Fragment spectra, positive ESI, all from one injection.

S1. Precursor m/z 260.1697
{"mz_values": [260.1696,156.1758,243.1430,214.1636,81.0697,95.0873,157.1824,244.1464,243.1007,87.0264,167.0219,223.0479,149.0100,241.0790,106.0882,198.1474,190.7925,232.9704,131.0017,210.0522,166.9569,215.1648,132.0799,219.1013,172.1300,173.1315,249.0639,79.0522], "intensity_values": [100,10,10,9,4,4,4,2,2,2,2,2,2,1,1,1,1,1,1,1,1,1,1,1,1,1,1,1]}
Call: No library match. Ranked ion formulas (unconfirmed): C13H26NO2S+ (46% of fragment height). The first would be C13H25NO2S as [M+H]+. If C13H26NO2S+: fragments: 243.1430 C13H23O2S+, 214.1636 C12H24NS+, 156.1758 C10H22N+, 81.0697 C6H9+. Neutral losses: NH3 to 243.1430, CH2O2 to 214.1636. It comes off at 173 s.

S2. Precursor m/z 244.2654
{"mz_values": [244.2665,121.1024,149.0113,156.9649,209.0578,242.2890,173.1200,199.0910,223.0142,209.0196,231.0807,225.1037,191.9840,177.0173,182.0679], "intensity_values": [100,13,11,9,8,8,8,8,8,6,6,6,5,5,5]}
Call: Best ion formula, uncertain: C15H34NO+. A better scan would help confirm this. It comes off at 186 s.

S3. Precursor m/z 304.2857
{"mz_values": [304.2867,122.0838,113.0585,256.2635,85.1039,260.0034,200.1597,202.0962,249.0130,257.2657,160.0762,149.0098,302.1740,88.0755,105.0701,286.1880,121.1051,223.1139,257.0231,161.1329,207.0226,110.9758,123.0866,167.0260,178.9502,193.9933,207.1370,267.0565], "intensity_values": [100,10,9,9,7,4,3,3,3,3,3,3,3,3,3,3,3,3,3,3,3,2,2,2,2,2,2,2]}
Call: Best ion formula, uncertain: C17H38NO3+. A better scan would help confirm this. It comes off at 183 s.

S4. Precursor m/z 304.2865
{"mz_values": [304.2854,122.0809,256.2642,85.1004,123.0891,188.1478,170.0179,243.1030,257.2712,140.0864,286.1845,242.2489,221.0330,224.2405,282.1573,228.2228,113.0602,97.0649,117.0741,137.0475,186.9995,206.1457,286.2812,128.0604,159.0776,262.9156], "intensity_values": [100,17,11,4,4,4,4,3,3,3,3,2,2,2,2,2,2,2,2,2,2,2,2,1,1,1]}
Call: Assigned ions: 256.2642 C16H34NO+, 122.0809 C4H12NO3+. Best ion formula, uncertain: C17H38NO3+. It comes off at 188 s.

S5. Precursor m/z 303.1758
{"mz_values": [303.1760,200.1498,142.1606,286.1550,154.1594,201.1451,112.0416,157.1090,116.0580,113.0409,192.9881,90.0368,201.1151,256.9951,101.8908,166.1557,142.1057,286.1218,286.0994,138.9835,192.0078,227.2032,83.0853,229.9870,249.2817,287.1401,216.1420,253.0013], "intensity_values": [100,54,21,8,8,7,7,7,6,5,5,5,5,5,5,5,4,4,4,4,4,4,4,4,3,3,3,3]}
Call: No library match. No formula scored well. By mass alone: 154.1594 C10H20N+, 142.1606 C9H20N+, 83.0853 C6H11+. It comes off at 178 s.

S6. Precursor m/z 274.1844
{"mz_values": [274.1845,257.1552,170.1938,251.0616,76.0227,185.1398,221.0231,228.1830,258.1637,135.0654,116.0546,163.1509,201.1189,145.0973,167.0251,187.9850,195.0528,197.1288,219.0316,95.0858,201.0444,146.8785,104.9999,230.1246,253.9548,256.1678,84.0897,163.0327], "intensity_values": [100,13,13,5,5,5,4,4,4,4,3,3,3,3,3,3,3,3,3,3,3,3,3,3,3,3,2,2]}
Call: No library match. No formula scored well. By mass alone: 95.0858 C7H11+. It comes off at 186 s.

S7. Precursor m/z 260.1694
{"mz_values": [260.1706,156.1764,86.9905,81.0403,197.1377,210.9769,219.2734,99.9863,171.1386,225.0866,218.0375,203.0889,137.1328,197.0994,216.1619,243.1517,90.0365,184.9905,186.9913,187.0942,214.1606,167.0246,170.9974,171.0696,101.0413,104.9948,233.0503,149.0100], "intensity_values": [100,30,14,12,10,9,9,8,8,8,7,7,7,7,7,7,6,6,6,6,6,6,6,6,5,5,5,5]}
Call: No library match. No formula scored well. By mass alone: 156.1764 C10H22N+, 137.1328 C10H17+. It comes off at 171 s.

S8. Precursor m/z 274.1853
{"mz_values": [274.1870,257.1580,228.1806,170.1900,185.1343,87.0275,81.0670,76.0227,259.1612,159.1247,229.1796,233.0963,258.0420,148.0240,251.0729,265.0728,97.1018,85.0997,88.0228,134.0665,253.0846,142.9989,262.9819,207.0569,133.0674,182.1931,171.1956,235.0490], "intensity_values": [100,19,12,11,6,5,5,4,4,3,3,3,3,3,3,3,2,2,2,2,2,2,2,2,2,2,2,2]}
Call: Peaks explained: 257.1580 C14H25O2S+, 228.1806 C13H26NS+, 87.0275 C4H7S+. Best ion formula, uncertain: C14H28NO2S+. It comes off at 188 s.

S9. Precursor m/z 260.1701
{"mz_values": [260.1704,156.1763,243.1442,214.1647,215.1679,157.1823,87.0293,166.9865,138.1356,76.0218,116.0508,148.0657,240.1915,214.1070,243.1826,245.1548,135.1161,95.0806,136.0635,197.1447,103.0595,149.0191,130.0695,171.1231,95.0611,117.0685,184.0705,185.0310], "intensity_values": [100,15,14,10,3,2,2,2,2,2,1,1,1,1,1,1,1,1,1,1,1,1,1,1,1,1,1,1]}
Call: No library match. Ranked ion formulas (unconfirmed): C13H26NO2S+ (47% of fragment height). The first would be C13H25NO2S as [M+H]+. If C13H26NO2S+: main product ions: 243.1442 C13H23O2S+, 214.1647 C12H24NS+, 156.1763 C10H22N+, 130.0695 C6H12NS+, 76.0218 C2H6NS+. Neutral losses: NH3 to 243.1442, CH2O2 to 214.1647. It comes off at 174 s.

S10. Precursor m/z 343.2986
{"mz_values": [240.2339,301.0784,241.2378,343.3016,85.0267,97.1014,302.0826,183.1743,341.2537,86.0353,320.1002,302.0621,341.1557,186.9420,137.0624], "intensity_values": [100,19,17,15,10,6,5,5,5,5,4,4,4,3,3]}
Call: Best ion formula, uncertain: C19H39N2O3+. A better scan would help confirm this. It comes off at 177 s.

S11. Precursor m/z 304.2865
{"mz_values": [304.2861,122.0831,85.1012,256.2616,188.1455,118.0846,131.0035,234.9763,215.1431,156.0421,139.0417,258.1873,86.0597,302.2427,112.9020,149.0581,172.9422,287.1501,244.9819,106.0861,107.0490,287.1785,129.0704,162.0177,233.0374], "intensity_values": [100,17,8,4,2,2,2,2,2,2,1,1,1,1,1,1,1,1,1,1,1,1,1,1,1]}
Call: Fragments: 106.0861 C4H12NO2+, 86.0597 C4H8NO+, 85.1012 C6H13+. Best ion formula, uncertain: C17H38NO3+. It comes off at 187 s.

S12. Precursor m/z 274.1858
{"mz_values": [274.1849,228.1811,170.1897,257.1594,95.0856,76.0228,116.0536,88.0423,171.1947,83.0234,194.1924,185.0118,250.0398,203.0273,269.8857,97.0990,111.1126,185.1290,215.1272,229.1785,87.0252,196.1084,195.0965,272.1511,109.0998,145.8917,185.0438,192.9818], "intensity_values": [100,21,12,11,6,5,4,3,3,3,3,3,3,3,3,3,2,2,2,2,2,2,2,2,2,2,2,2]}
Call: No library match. No formula scored well. Neutral losses: NH3 to 257.1594, CH2O2 to 228.1811. By mass alone: 83.0234 C3H3N2O+. It comes off at 187 s.

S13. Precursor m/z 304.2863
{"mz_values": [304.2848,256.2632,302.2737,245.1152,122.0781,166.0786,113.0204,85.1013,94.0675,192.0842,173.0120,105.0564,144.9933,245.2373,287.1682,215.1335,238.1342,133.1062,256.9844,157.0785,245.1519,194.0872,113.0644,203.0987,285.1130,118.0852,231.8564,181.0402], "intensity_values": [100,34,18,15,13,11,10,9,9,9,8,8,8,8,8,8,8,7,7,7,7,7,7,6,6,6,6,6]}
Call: Fragments: 256.2632 C16H34NO+, 85.1013 C6H13+. Best ion formula, uncertain: C17H38NO3+. It comes off at 184 s.

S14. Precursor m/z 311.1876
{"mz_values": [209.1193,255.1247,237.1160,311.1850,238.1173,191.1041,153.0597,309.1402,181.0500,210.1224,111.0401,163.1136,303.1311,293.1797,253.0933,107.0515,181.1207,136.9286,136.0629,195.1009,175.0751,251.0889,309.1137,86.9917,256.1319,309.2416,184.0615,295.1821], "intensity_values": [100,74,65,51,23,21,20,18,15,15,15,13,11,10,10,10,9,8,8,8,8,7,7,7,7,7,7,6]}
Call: Best ion formula, uncertain: C17H27O5+. This spectrum alone may not be enough to confirm it. It comes off at 189 s.

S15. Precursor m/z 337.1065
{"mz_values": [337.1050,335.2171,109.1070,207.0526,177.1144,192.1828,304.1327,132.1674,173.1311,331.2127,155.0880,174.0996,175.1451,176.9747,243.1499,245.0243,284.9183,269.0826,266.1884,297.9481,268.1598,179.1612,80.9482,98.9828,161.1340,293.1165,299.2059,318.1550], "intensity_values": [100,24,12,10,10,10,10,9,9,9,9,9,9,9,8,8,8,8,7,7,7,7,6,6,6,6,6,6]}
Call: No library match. No formula scored well. Neutral losses: CO2 to 293.1165. It comes off at 178 s.

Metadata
Organism or sample type: Mus musculus
Acquired on: Bruker impact HD (Q-TOF)
Material: maternal brain
Time: embryonic day 17.5
Study: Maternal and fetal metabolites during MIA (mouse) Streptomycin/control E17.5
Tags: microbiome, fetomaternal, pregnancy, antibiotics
